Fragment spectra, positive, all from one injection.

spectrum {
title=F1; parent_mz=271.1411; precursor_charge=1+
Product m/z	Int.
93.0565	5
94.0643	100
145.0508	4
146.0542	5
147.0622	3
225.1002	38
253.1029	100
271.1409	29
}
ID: Mass differences fit C2H6O to 225.1002. Fragments with one fitting formula: 94.0643 C6H8N+. No confident formula. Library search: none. RT = 2.8 min

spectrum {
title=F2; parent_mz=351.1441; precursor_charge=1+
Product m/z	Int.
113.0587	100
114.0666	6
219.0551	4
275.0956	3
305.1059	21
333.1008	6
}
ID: Best ion formula, uncertain: C18H24ClN2O3+. This ion alone may not settle the call. RT = 3.0 min.
Annotated peaks: 113.0587 C6H9O2+; 219.0551 C13H12ClO+ loss of C5H12N2O2

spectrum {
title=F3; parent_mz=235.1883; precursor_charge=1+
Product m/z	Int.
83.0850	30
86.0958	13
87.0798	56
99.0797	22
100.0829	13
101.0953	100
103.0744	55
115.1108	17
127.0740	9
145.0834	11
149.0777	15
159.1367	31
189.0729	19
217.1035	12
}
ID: Fragments with one fitting formula: 159.1367 C9H19O2+, 115.1108 C7H15O+, 103.0744 C5H11O2+, 101.0953 C6H13O+, 87.0798 C5H11O+, 86.0958 C5H12N+. No confident formula. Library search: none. RT = 3.3 min

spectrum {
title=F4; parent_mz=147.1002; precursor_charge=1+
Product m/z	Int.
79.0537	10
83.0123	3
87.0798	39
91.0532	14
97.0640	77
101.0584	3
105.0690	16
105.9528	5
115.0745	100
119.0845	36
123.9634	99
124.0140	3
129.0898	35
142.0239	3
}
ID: Likely formula C7H14O3 ([M+H]+, ion C7H15O3+). RT = 3.4 min.
Chance of each structure for C7H14O3 [M+H]+: methyl 3-hydroxyhexanoate, CCCC(O)CC(=O)OC (0.29); not listed (0.71)
Annotated peaks: 79.0537 C6H7+ loss of CH8O3; 87.0798 C5H11O+ loss of C2H4O2; 97.0640 C6H9O+ loss of CH6O2; 115.0745 C6H11O2+ loss of CH4O; 129.0898 C7H13O2+ loss of H2O

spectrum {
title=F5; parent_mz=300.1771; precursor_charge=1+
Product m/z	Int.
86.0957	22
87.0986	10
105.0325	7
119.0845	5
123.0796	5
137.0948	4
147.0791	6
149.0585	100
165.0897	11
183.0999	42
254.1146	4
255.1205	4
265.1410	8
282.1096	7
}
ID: Best ion formula, uncertain: C15H26NO5+. RT = 2.9 min.
Annotated peaks: 86.0957 C5H12N+; 105.0325 C7H5O+ loss of C8H21NO4; 119.0845 C9H11+ loss of C6H15NO5; 123.0796 C8H11O+ loss of C7H15NO4; 147.0791 C10H11O+ loss of C5H15NO4; 149.0585 C9H9O2+ loss of C6H17NO3; 165.0897 C10H13O2+ loss of C5H13NO3; 183.0999 C10H15O3+ loss of C5H11NO2; 255.1205 C13H19O5+ loss of C2H7N; 265.1410 C15H21O4+ loss of H2O + NH3

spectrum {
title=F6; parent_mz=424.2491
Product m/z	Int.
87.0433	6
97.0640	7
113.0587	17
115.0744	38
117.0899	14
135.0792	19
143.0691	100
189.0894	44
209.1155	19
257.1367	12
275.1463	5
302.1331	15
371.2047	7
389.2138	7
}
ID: Fragments with one fitting formula: 143.0691 C7H11O3+, 135.0792 C9H11O+, 117.0899 C6H13O2+, 115.0744 C6H11O2+, 113.0587 C6H9O2+, 97.0640 C6H9O+, 87.0433 C4H7O2+. Ranked ion formulas (unconfirmed): C19H38NO9+ (84% of fragment height). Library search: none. RT = 3.2 min

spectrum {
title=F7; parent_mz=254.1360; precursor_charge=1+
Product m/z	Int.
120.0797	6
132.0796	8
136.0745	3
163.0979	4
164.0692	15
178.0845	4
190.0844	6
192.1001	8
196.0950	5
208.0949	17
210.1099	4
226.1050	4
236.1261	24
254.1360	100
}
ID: Tentatively ethyl 4-[bis(2-hydroxyethyl)amino]benzoate, CCOC(=O)c1ccc(N(CCO)CCO)cc1 or a related isomer (C13H19NO4, [M+H]+). RT = 2.8 min.
Chance of each structure for C13H19NO4 [M+H]+: ethyl 4-[bis(2-hydroxyethyl)amino]benzoate, CCOC(=O)c1ccc(N(CCO)CCO)cc1 (0.42); ethyl 3-[bis(2-hydroxyethyl)amino]benzoate, CCOC(=O)c1cccc(N(CCO)CCO)c1 (0.25); not listed (0.33)
Annotated peaks: 120.0797 C8H10N+ loss of C5H10O4; 132.0796 C9H10N+ loss of C4H10O4; 136.0745 C8H10NO+ loss of C5H10O3; 163.0979 C10H13NO+•; 164.0692 C9H10NO2+ loss of C4H10O2; 178.0845 C10H12NO2+ loss of C3H8O2; 190.0844 C11H12NO2+ loss of C2H8O2; 192.1001 C11H14NO2+ loss of C2H6O2; 196.0950 C10H14NO3+ loss of C3H6O; 208.0949 C11H14NO3+ loss of C2H6O; 210.1099 C11H16NO3+ loss of C2H4O; 226.1050 C11H16NO4+ loss of C2H4; 236.1261 C13H18NO3+ loss of H2O; 254.1360 C13H20NO4+ (precursor)

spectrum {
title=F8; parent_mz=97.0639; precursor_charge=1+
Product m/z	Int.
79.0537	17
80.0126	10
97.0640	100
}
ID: Likely formula C6H8O ([M+H]+, ion C6H9O+). RT = 3.4 min.
Chance of each structure for C6H8O [M+H]+: 2-cyclohexen-1-one, O=C1C=CCCC1 (0.30); 3-methyl-2-cyclopenten-1-one, CC1=CC(=O)CC1 (0.18); 1-(cyclobuten-1-yl)ethanone, CC(=O)C1=CCC1 (0.03); not listed (0.49)
Annotated peaks: 79.0537 C6H7+ loss of H2O; 97.0640 C6H9O+ (precursor)

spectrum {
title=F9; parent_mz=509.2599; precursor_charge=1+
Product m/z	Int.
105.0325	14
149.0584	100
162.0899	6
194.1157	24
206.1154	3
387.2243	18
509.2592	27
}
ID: Best ion formula, uncertain: C29H37N2O6+. RT = 2.7 min.
Annotated peaks: 105.0325 C7H5O+; 149.0584 C9H9O2+; 162.0899 C10H12NO+; 194.1157 C11H16NO2+; 387.2243 C22H31N2O4+ loss of C7H6O2; 509.2592 C29H37N2O6+ (precursor)

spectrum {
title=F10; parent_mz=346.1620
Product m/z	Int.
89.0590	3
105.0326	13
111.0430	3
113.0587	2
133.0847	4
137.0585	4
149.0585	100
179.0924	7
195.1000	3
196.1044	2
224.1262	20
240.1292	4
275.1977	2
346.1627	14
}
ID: Likely formula C19H23NO5 ([M+H]+, ion C19H24NO5+). Class: Benzene and substituted derivatives. RT = 3.1 min.
Annotated peaks: 105.0326 C7H5O+; 149.0585 C9H9O2+ loss of C10H15NO3; 224.1262 C12H18NO3+ loss of C7H6O2; 346.1627 C19H24NO5+ (precursor)

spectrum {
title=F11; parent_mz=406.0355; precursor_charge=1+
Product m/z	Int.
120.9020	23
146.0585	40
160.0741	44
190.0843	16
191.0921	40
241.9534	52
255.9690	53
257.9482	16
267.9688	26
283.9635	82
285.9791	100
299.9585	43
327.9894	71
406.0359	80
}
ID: Mass differences fit C6H6 to 327.9894. Ranked ion formulas (unconfirmed): C17H17BrN3O4+ (96% of fragment height). The first would be C17H16BrN3O4 as [M+H]+. If C17H17BrN3O4+: assigned ions: 327.9894 C11H11BrN3O4+, 299.9585 C9H7BrN3O4+, 285.9791 C9H9BrN3O3+, 283.9635 C9H7BrN3O3+, 267.9688 C9H7BrN3O2+, 257.9482 C7H5BrN3O3+, 255.9690 C8H7BrN3O2+, 241.9534 C7H5BrN3O2+, 190.0843 C11H12NO2+, 160.0741 C10H10NO+, 146.0585 C9H8NO+. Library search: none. RT = 2.9 min

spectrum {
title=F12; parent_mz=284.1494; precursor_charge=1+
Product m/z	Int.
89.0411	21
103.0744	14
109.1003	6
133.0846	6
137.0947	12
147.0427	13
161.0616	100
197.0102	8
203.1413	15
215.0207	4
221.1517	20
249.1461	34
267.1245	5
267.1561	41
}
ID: Fragments with one fitting formula: 137.0947 C9H13O+, 133.0846 C6H13O3+, 109.1003 C8H13+, 103.0744 C5H11O2+. No confident formula. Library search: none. RT = 2.8 min

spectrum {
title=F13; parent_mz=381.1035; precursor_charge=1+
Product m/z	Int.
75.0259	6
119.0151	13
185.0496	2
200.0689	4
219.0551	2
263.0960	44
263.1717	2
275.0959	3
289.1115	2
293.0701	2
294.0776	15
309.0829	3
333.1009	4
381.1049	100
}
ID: Ranked ion formulas (unconfirmed): C12H21N4O8S+ (91% of fragment height). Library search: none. RT = 3.0 min

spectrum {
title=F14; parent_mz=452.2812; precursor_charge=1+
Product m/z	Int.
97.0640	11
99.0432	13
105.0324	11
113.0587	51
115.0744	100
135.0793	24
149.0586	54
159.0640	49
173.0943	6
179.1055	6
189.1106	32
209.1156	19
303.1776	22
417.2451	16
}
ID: Best ion formula, uncertain: C21H42NO9+. RT = 3.4 min.
Annotated peaks: 97.0640 C6H9O+; 99.0432 C5H7O2+; 105.0324 C7H5O+; 113.0587 C6H9O2+; 115.0744 C6H11O2+; 135.0793 C9H11O+; 149.0586 C9H9O2+; 159.0640 C7H11O4+; 173.0943 C12H13O+; 179.1055 C11H15O2+; 189.1106 C9H17O4+; 209.1156 C12H17O3+; 303.1776 C15H27O6+ loss of C6H15NO3; 417.2451 C21H37O8+ loss of H2O + NH3

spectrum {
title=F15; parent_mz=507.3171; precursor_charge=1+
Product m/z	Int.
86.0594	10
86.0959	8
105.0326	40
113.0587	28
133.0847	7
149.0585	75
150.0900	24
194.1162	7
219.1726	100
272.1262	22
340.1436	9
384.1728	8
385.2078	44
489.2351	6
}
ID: Best ion formula, uncertain: C31H43N2O4+. RT = 3.2 min.
Annotated peaks: 86.0594 C4H8NO+; 86.0959 C5H12N+; 105.0326 C7H5O+; 113.0587 C6H9O2+; 149.0585 C9H9O2+; 150.0900 C9H12NO+; 194.1162 C11H16NO2+; 219.1726 C15H23O+; 272.1262 C16H18NO3+; 385.2078 C22H29N2O4+ loss of C9H14

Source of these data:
Sample origin: Homo sapiens
Instrument: Q Exactive
Material: tooth powder
Extract: methanol-water (1:1)
Clinical group: no disease reported
Method: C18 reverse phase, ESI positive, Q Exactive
Project: phase2 1000 teeth
Tags: Teeth, Stains
